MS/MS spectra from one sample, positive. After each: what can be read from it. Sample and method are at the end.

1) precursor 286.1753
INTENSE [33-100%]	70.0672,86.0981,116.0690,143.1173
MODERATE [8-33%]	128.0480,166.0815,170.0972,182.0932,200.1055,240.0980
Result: Composition C13H24N3O4+; not identified further. This scan alone may not settle the call. RT = 4.6 min

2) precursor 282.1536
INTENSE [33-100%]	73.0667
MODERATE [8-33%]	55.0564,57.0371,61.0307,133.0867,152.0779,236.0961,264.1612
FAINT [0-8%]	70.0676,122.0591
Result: Composition C11H24NO7+; not identified further. This scan alone may not settle the call. Some main peaks are unassigned, so the spectrum may be mixed. RT = 4.6 min

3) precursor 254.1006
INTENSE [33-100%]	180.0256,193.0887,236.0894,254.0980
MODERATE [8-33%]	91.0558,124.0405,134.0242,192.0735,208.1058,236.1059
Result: Composition C12H16NO5+; not identified further. This scan alone may not settle the call. Some main peaks are unassigned, so the spectrum may be mixed. RT = 4.6 min

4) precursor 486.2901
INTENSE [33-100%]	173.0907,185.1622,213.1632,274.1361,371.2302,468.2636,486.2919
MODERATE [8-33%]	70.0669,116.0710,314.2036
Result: Best ion formula, uncertain: C22H40N5O7+. RT = 4.6 min.
Fragment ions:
m/z 116.0710 C5H10NO2+
m/z 213.1632 C16H21+
m/z 274.1361 C6H20N5O7+
m/z 314.2036 C10H28N5O6+ (C12H12O lost)
m/z 371.2302 C17H31N4O5+ (C5H9NO2 lost)
m/z 486.2919 precursor

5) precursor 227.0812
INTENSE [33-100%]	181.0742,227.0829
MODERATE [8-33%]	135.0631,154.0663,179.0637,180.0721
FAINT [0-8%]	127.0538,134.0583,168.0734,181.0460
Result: C13H11N2O2+; most likely C13H10N2O2 as [M+H]+. No structure assigned. RT = 4.7 min

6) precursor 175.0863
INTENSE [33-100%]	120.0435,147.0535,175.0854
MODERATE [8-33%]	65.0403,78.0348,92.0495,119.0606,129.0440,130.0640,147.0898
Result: Best ion formula, uncertain: C10H11N2O+. This spectrum alone may not be enough to confirm it. RT = 4.7 min

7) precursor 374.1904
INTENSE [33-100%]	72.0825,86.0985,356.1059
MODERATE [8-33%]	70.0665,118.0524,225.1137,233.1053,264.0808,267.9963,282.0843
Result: Formula: undetermined. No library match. RT = 4.7 min

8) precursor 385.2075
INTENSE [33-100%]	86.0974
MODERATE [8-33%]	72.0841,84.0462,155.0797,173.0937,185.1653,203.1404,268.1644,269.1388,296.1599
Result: Best ion formula, uncertain: C17H29N4O6+. RT = 4.7 min.
Fragment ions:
m/z 86.0974 C5H12N+
m/z 173.0937 C10H11N3+•
m/z 185.1653 C10H21N2O+
m/z 203.1404 C9H19N2O3+ (C8H10N2O3 lost)
m/z 268.1644 C13H22N3O3+ (C4H7NO3 lost)
m/z 296.1599 C14H22N3O4+ (C3H7NO2 lost)

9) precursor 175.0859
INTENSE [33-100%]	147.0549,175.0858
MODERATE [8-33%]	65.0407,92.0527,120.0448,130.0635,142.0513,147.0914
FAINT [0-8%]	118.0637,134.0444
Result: Neutral losses: CO to 147.0914, C2H4 to 147.0549. Ranked ion formulas (unconfirmed): C10H11N2O+, score 0.78. Top candidate: [M+H]+ of C10H10N2O. Assuming C10H11N2O+: fragment formulas: 147.0914 C9H11N2+, 147.0549 C8H7N2O+, 120.0448 C7H6NO+. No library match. RT = 4.7 min

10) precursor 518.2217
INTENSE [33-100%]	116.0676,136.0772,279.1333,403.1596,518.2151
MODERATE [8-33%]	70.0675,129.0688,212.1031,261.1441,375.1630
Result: C24H32N5O8+; most likely C24H31N5O8 as [M+H]+. No structure assigned. This scan alone may not settle the call. RT = 4.7 min.
Ranked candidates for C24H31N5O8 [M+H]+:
NC(=O)CCC(NC(=O)C1CCC(=O)N1)C(=O)NC(Cc1ccc(O)cc1)C(=O)N1CCCC1C(=O)O (in silico) 13%
something else 87%
Fragment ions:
m/z 129.0688 C10H9+
m/z 212.1031 C9H14N3O3+
m/z 261.1441 C11H21N2O5+
m/z 279.1333 C14H19N2O4+
m/z 375.1630 C15H25N3O8+•
m/z 403.1596 C19H23N4O6+ (C5H9NO2 lost)

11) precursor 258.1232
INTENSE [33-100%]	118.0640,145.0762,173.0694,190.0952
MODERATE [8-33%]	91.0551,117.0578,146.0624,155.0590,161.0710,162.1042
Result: C14H16N3O2+; most likely C14H15N3O2 as [M+H]+. No structure assigned. RT = 4.8 min

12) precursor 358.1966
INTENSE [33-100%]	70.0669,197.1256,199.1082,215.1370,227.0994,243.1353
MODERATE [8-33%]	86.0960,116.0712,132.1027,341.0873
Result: Fragments with one fitting formula: 132.1027 C6H14NO2+, 116.0712 C5H10NO2+, 86.0960 C5H12N+. Commonly read as 86.0960 (leucine or isoleucine immonium), though other structures fit. Formula: undetermined. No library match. RT = 4.8 min

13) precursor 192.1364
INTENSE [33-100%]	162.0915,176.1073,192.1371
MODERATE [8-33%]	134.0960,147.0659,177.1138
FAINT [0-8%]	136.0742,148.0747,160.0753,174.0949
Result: C12H18NO+; most likely C12H17NO as [M+H]+. No structure assigned. This scan alone may not settle the call. RT = 4.8 min.
Fragment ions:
m/z 134.0960 C9H12N+ (C3H6O lost)
m/z 148.0747 C9H10NO+ (C3H8 lost)
m/z 162.0915 C10H12NO+ (C2H6 lost)
m/z 176.1073 C11H14NO+ (CH4 lost)
m/z 192.1371 precursor

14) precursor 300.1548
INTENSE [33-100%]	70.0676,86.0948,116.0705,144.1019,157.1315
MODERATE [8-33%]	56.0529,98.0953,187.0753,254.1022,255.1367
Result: Best ion formula, uncertain: C13H22N3O5+. This scan alone may not settle the call. RT = 4.8 min.
Fragment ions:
m/z 116.0705 C5H10NO2+ (C8H12N2O3 lost)
m/z 144.1019 C7H14NO2+ (C6H8N2O3 lost)
m/z 187.0753 C12H11O2+ (CH11N3O3 lost)
m/z 254.1022 C12H16NO5+ (CH6N2 lost)

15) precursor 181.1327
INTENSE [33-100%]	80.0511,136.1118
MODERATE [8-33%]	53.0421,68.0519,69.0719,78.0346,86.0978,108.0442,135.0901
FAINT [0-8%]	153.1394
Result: Neutral losses: CH3NO to 136.1118. Fragments with one fitting formula: 153.1394 C9H17N2+, 136.1118 C9H14N+, 78.0346 C5H4N+. Formula: undetermined. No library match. RT = 4.8 min

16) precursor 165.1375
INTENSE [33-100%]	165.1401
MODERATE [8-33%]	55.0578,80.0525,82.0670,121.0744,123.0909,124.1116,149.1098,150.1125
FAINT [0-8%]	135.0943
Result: Best ion formula, uncertain: C10H17N2+. This spectrum alone may not be enough to confirm it. RT = 4.9 min

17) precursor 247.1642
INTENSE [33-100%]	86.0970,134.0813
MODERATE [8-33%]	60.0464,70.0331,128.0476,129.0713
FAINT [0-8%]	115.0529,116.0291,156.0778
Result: C11H23N2O4+; most likely C11H22N2O4 as [M+H]+. No structure assigned. Likely class: Carboxylic acids and derivatives. This scan alone may not settle the call. RT = 4.9 min.
Fragment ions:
m/z 86.0970 C5H12N+ (C6H11NO4 lost)
m/z 134.0813 C5H12NO3+ (C6H11NO lost)

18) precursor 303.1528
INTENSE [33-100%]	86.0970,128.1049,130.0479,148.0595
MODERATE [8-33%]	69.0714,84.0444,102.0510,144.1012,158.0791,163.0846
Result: Fragments with one fitting formula: 86.0970 C5H12N+, 84.0444 C4H6NO+. Commonly read as 86.0970 (leucine or isoleucine immonium), 84.0444 (glutamate or glutamine fragment), though other structures fit. Formula: undetermined. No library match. RT = 4.9 min

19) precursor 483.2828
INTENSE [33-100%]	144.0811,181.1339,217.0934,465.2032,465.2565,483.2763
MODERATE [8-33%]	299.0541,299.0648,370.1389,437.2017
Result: Fragments with one fitting formula: 144.0811 C10H10N+. Ranked ion formulas (unconfirmed): C28H39N2O5+, score 0.08. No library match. RT = 4.9 min

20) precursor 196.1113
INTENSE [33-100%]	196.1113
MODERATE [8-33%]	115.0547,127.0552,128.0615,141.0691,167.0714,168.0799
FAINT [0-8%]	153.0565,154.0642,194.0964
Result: C14H14N+; most likely C14H13N as [M+H]+. No structure assigned. RT = 4.9 min.
Fragment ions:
m/z 115.0547 C9H7+ (C5H7N lost)
m/z 127.0552 C10H7+ (C4H7N lost)
m/z 128.0615 C10H8+•
m/z 141.0691 C11H9+ (C3H5N lost)
m/z 153.0565 C11H7N+•
m/z 154.0642 C11H8N+ (C3H6 lost)
m/z 168.0799 C12H10N+ (C2H4 lost)
m/z 196.1113 precursor

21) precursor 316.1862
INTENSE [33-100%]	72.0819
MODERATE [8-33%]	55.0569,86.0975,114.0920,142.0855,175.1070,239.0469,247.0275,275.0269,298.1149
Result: Best ion formula, uncertain: C14H26N3O5+. RT = 5.0 min.
Fragment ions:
m/z 72.0819 C4H10N+
m/z 86.0975 C5H12N+
m/z 114.0920 C6H12NO+
m/z 142.0855 C7H12NO2+ (C7H14N2O3 lost)
m/z 175.1070 C7H15N2O3+ (C7H11NO2 lost)

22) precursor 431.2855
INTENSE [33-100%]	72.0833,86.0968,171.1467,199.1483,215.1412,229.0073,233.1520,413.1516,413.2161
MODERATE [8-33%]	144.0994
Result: Fragments with one fitting formula: 86.0968 C5H12N+. Commonly read as 86.0968 (leucine or isoleucine immonium), though other structures fit. Formula: undetermined. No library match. RT = 5.0 min

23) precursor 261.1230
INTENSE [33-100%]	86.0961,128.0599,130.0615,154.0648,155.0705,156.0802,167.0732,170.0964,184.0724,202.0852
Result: Fragments with one fitting formula: 170.0964 C12H12N+, 86.0961 C5H12N+. Formula: undetermined. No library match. RT = 5.0 min

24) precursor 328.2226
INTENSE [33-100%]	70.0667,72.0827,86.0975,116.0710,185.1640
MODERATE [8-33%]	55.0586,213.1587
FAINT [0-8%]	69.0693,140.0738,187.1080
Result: Tentatively Leu-Val-Pro, CC(C)CC(N)C(=O)NC(C(=O)N1CCCC1C(=O)O)C(C)C or a related isomer (C16H29N3O4, [M+H]+). Likely class: Carboxylic acids and derivatives. RT = 5.0 min.
Ranked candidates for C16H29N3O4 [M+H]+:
Ile-Val-Pro, CCC(C)C(N)C(=O)NC(C(=O)N1CCCC1C(=O)O)C(C)C 10%
Val-Ile-Pro, CCC(C)C(NC(=O)C(N)C(C)C)C(=O)N1CCCC1C(=O)O 8%
Leu-Val-Pro, CC(C)CC(N)C(=O)NC(C(=O)N1CCCC1C(=O)O)C(C)C 6%
Val-Leu-Pro, CC(C)CC(NC(=O)C(N)C(C)C)C(=O)N1CCCC1C(=O)O 4%
something else 72%
Fragment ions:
m/z 69.0693 C5H9+
m/z 86.0975 C5H12N+
m/z 116.0710 C5H10NO2+
m/z 185.1640 C10H21N2O+ (C6H9NO3 lost)
m/z 187.1080 C8H15N2O3+ (C8H15NO lost)
m/z 213.1587 C11H21N2O2+ (C5H9NO2 lost)

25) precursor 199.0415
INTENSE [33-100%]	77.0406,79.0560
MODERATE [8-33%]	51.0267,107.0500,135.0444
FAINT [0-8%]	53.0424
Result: Best ion formula, uncertain: C9H11O3S+. This spectrum alone may not be enough to confirm it. RT = 5.0 min

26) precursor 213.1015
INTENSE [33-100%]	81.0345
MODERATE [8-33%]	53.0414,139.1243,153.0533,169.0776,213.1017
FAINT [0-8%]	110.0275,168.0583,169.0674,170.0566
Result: Best ion formula, uncertain: C13H13N2O+. RT = 5.0 min.
Fragment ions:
m/z 81.0345 C5H5O+ (C8H8N2 lost)
m/z 213.1017 precursor

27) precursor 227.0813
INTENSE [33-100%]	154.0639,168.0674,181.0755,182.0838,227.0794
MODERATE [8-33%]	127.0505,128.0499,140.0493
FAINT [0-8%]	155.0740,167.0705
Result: Neutral losses: CH2O2 to 181.0755. Fragments with one fitting formula: 128.0499 C9H6N+. Formula: undetermined. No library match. RT = 5.0 min

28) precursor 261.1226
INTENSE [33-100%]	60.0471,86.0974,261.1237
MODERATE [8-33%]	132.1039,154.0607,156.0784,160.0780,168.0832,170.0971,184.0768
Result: C14H17N2O3+; most likely C14H16N2O3 as [M+H]+. No structure assigned. RT = 5.0 min

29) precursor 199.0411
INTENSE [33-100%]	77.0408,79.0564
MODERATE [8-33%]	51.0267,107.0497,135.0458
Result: Best ion formula, uncertain: C9H11O3S+. This spectrum alone may not be enough to confirm it. RT = 5.0 min

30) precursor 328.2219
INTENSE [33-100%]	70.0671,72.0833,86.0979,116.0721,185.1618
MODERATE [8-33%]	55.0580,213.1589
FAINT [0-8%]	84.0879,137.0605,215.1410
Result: Best ion formula, uncertain: C16H30N3O4+. This spectrum alone may not be enough to confirm it. RT = 5.0 min

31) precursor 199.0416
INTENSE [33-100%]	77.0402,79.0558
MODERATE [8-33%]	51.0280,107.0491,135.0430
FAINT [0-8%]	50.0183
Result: Best ion formula, uncertain: C9H11O3S+. This spectrum alone may not be enough to confirm it. Some main peaks are unassigned, so the spectrum may be mixed. RT = 5.1 min

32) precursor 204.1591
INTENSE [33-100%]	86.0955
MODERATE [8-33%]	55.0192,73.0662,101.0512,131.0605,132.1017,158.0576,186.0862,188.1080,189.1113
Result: Best ion formula, uncertain: C10H22NO3+. RT = 5.1 min.
Fragment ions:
m/z 86.0955 C5H12N+ (C5H10O3 lost)
m/z 132.1017 C6H14NO2+ (C4H8O lost)

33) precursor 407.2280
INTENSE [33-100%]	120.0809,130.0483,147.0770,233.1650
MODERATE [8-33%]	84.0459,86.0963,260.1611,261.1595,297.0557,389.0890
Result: Tentatively Phe-Leu-Gln, CC(C)CC(NC(=O)C(N)Cc1ccccc1)C(=O)NC(CCC(N)=O)C(=O)O or a related isomer (C20H30N4O5, [M+H]+). Likely class: Polypeptides. RT = 5.1 min.
Ranked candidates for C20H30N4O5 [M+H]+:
Phe-Leu-Gln, CC(C)CC(NC(=O)C(N)Cc1ccccc1)C(=O)NC(CCC(N)=O)C(=O)O 41%
Phe-Ile-Gln, CCC(C)C(NC(=O)C(N)Cc1ccccc1)C(=O)NC(CCC(N)=O)C(=O)O 8%
something else 51%
Fragment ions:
m/z 86.0963 C5H12N+
m/z 120.0809 C8H10N+
m/z 147.0770 C5H11N2O3+
m/z 233.1650 C14H21N2O+ (C6H10N2O4 lost)
m/z 260.1611 C11H22N3O4+ (C9H9NO lost)
m/z 261.1595 C15H21N2O2+ (C5H10N2O3 lost)

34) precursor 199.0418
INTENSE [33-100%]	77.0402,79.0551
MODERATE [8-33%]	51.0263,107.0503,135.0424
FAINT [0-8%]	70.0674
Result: Best ion formula, uncertain: C9H11O3S+. This spectrum alone may not be enough to confirm it. Some main peaks are unassigned, so the spectrum may be mixed. RT = 5.1 min

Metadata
Source given for the study: vinegar
Acquired on: Agilent 5977B,  TripleTOF5600
Run details: material: commercial vinegar
Study: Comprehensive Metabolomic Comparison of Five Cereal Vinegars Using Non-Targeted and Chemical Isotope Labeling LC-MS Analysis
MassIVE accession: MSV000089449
